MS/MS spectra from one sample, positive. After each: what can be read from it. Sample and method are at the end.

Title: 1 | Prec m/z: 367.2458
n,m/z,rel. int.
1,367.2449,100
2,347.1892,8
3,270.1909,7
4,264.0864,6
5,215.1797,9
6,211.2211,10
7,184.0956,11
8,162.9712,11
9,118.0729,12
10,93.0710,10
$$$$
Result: Ion formula probably C21H35O5+. A better scan would help confirm this. Elutes at 4.8 min.

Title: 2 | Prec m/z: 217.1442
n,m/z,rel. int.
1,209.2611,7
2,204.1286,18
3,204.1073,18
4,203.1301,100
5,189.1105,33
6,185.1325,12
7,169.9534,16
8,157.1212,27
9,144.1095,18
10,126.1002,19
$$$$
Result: The ion is C11H21O4+. A better scan would help confirm this. Elutes at 4.9 min.

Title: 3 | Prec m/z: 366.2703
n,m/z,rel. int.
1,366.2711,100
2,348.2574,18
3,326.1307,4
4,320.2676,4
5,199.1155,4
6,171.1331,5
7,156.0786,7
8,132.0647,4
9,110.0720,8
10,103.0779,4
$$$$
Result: Low-mass fragments fit 132.0647 C5H10NO3+. No formula scored well. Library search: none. Elutes at 5.0 min.

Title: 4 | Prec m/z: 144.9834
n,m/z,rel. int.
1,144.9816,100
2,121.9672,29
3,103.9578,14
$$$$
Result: Ion formula probably C5H2N2NaS+. A better scan would help confirm this. Elutes at 5.3 min.

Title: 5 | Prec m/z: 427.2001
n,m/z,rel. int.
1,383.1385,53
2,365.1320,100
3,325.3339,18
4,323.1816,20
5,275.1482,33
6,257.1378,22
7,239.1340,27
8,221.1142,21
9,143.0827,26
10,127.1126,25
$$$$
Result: The ion is C18H35O9S+. A better scan would help confirm this. Some main peaks are unassigned, so the spectrum may be mixed. Elutes at 5.2 min.

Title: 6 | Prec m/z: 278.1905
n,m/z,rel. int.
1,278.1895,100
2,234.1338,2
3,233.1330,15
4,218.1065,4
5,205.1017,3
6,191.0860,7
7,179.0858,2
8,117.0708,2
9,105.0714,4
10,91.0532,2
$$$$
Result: Ion formula probably C20H24N+. A better scan would help confirm this. (p = 0.87). Elutes at 4.1 min.
Fragment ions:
278.1895 C20H24N+ (precursor)
233.1330 C18H17+
205.1017 C16H13+
191.0860 C15H11+
179.0858 C14H11+
117.0708 C9H9+
91.0532 C7H7+

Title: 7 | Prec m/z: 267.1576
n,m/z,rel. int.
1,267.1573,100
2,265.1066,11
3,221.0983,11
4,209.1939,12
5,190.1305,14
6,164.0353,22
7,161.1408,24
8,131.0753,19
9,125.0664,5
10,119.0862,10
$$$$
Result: Ion formula probably C15H23O4+. A better scan would help confirm this. Elutes at 5.1 min.

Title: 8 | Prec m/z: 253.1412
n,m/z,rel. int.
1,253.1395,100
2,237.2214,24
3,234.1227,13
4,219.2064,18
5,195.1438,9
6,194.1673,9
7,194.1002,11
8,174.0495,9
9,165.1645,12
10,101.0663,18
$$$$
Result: Ion formula probably C12H22NaO4+. A better scan would help confirm this. Elutes at 5.3 min.

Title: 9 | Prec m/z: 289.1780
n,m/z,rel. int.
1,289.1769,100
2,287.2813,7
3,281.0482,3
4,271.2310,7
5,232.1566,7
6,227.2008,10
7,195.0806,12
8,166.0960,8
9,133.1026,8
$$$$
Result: The ion is C16H26NaO3+. Another ion of the same compound would help confirm this. Elutes at 5.5 min.

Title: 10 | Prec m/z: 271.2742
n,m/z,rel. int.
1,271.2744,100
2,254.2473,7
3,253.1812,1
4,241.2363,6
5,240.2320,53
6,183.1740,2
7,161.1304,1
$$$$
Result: Ion C16H35N2O+, likely [M+H]+ of C16H34N2O; structure open. A better scan would help confirm this. (p = 0.78). Elutes at 4.7 min.
Chance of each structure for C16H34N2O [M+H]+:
N-[3-(methylamino)propyl]dodecanamide, CCCCCCCCCCCC(=O)NCCCNC 0.10
none of these 0.90
Fragment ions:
271.2744 C16H35N2O+ (precursor)
254.2473 C16H32NO+
240.2320 C15H30NO+

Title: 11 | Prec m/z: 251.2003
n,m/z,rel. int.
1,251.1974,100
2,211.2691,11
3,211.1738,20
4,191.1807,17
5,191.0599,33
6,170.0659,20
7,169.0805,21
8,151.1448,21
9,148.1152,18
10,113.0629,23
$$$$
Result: Mass differences fit C2H4O2 to 191.1807. No formula scored well. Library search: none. Elutes at 5.4 min.

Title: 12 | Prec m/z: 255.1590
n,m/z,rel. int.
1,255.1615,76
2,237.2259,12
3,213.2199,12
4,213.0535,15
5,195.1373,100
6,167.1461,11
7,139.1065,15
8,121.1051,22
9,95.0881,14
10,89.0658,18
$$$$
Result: Mass differences fit C2H4O2 to 195.1373. Tentative formulas, best first: C14H23O4+, score 0.13. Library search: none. Elutes at 4.5 min.

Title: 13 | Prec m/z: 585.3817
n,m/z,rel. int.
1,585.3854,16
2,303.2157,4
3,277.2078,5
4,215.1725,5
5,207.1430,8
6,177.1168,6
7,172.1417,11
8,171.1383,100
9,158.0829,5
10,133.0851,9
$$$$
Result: Ion formula probably C28H57O12+. (p = 0.62). Elutes at 5.0 min.
Fragment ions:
585.3854 C28H57O12+ (precursor)
303.2157 C16H31O5+
171.1383 C10H19O2+
133.0851 C6H13O3+

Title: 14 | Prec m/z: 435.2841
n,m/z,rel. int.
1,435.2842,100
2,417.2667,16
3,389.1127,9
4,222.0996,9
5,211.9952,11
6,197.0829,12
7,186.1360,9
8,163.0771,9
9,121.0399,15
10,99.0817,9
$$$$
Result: Ion formula probably C24H39N2O5+. A better scan would help confirm this. Elutes at 5.3 min.

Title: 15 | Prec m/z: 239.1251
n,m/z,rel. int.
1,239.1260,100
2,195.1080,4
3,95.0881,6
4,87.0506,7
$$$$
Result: Ion formula probably C11H20NaO4+. A better scan would help confirm this. Elutes at 4.8 min.

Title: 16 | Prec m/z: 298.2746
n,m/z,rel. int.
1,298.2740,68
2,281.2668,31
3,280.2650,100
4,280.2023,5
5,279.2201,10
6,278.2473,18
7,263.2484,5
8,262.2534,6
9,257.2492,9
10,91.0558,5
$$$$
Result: Ion C18H36NO2+, likely [M+H]+ of C18H35NO2; structure open. A better scan would help confirm this. (p = 0.78). Elutes at 4.9 min.
Fragment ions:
298.2740 C18H36NO2+ (precursor)
280.2650 C18H34NO+
262.2534 C18H32N+
257.2492 C16H33O2+

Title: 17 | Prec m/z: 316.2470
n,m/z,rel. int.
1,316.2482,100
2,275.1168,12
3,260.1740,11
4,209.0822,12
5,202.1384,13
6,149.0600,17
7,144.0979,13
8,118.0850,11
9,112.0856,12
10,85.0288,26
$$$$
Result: The ion is C17H34NO4+. Elutes at 4.4 min.

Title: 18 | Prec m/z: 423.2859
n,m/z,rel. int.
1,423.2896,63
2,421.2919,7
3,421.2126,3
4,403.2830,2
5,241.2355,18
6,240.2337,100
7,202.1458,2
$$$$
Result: [M+H]+ of C20H42N2O5S; probably CCCCCCCCCCCC(=O)NCCC[N+](C)(C)CC(O)CS(=O)(=O)[O-] or a near isomer. Class: Fatty Acyls. (p = 0.80). Elutes at 4.6 min.
Chance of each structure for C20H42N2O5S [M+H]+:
CCCCCCCCCCCC(=O)NCCC[N+](C)(C)CC(O)CS(=O)(=O)[O-] 0.80
none of these 0.20
Fragment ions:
423.2896 C20H43N2O5S+ (precursor)
240.2337 C15H30NO+

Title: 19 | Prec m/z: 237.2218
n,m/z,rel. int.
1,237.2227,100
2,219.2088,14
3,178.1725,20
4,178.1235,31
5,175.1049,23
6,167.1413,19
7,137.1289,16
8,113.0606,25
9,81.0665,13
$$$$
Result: Ion formula probably C16H29O+. Elutes at 4.5 min.

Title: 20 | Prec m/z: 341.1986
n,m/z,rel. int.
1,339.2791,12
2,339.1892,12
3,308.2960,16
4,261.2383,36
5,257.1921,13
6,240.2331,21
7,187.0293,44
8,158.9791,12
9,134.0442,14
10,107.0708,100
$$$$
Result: The ion is C15H33O6S+. A better scan would help confirm this. Some main peaks are unassigned, so the spectrum may be mixed. Elutes at 5.5 min.

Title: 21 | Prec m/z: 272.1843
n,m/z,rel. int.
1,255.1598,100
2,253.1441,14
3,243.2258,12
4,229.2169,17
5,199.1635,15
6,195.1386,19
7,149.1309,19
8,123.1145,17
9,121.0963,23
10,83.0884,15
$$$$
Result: Ion formula probably C14H26NO4+. Elutes at 4.5 min.

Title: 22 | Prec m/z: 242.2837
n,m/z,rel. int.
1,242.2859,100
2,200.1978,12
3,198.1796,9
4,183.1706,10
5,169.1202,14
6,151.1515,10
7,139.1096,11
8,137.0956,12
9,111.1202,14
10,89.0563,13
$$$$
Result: Ion formula probably C16H36N+. Elutes at 5.2 min.

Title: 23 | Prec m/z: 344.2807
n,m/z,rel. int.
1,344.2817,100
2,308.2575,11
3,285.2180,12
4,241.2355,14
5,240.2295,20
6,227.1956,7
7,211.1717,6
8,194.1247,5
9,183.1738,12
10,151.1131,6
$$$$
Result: Ion formula probably C19H38NO4+. A better scan would help confirm this. Elutes at 5.1 min.

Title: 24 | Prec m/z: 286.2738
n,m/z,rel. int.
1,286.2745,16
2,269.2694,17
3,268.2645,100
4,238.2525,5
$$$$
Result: Tentatively 1-aminoheptadec-3-ene-1,2-diol, CCCCCCCCCCCCCC=CC(O)C(N)O or a related isomer (C17H35NO2, [M+H]+). (p = 0.52). Elutes at 5.3 min.
Fragment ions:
286.2745 C17H36NO2+ (precursor)
268.2645 C17H34NO+
238.2525 C16H32N+

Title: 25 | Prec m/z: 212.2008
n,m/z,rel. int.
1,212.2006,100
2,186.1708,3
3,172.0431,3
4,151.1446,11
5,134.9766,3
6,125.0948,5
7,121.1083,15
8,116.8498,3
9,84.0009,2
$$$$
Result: Ion formula probably C13H26NO+. A better scan would help confirm this. Elutes at 4.9 min.

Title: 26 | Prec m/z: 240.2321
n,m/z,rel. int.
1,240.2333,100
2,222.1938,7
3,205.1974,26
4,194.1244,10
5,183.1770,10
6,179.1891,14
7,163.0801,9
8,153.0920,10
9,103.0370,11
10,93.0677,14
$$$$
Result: Ion formula probably C15H30NO+. A better scan would help confirm this. Elutes at 5.3 min.

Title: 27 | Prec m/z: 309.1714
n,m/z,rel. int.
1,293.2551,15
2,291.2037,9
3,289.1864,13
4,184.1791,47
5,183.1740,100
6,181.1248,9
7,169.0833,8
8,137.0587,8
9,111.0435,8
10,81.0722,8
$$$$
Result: Ion formula probably C14H29O5S+. (p = 0.53). Elutes at 5.2 min.
Chance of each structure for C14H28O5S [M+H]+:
2-dodecanoyloxyethanesulfonic acid, CCCCCCCCCCCC(=O)OCCS(=O)(=O)O 0.46
none of these 0.54
Fragment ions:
183.1740 C12H23O+
137.0587 C8H9O2+
111.0435 C6H7O2+

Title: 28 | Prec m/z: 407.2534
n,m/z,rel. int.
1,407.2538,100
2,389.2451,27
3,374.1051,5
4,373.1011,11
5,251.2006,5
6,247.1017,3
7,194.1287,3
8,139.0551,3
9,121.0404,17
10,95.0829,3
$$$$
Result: Mass differences fit H2O to 389.2451. No formula scored well. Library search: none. Elutes at 5.1 min.

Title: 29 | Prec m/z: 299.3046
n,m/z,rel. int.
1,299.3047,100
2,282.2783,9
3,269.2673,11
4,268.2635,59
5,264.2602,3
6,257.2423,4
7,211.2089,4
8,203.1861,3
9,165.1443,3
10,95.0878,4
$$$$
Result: Tentatively N-[3-(methylamino)propyl]tetradecanamide, CCCCCCCCCCCCCC(=O)NCCCNC or a related isomer (C18H38N2O, [M+H]+). A better scan would help confirm this. (p = 0.60). Elutes at 5.4 min.
Chance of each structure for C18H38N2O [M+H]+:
N-[3-(methylamino)propyl]tetradecanamide, CCCCCCCCCCCCCC(=O)NCCCNC 0.60
none of these 0.40
Fragment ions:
299.3047 C18H39N2O+ (precursor)
282.2783 C18H36NO+
268.2635 C17H34NO+

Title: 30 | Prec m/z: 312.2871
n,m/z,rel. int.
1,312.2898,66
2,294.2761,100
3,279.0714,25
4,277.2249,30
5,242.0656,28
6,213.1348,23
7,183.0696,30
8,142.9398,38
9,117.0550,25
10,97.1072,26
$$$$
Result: Ion formula probably C19H38NO2+. A better scan would help confirm this. Some main peaks are unassigned, so the spectrum may be mixed. Elutes at 5.1 min.

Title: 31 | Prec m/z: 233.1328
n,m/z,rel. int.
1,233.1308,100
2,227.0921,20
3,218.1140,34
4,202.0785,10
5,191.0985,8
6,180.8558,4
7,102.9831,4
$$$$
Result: Ion formula probably C18H17+. A better scan would help confirm this. Elutes at 4.1 min.

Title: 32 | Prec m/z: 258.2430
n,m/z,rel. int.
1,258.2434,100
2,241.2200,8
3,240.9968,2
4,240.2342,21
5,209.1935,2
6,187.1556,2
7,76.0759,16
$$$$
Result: The ion is C15H32NO2+. A better scan would help confirm this. Elutes at 5.5 min.

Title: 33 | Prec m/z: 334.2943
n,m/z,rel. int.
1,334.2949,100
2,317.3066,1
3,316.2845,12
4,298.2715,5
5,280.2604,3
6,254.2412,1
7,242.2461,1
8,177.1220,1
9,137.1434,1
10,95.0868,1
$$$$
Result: Ion formula probably C18H40NO4+. (p = 0.85). Elutes at 5.0 min.
Fragment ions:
334.2949 C18H40NO4+ (precursor)
316.2845 C18H38NO3+
298.2715 C18H36NO2+
242.2461 C15H32NO+

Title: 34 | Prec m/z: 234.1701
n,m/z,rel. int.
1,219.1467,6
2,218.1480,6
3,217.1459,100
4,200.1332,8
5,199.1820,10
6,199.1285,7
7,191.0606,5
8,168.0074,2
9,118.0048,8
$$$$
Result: The ion is C11H24NO4+. A better scan would help confirm this. Elutes at 4.3 min.

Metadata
Source: Homo sapiens
Acquired on: maXis
Study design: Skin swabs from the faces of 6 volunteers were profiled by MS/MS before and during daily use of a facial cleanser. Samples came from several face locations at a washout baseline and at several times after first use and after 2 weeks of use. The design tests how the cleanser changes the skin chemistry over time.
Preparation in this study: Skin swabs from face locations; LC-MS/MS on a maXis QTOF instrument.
Time: day 14, 0 hours after use
Material: facial skin swab
Treatment: Colgate facial cleanser
Dataset: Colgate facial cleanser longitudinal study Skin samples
Keywords: Facial cleanser, skin, temporal
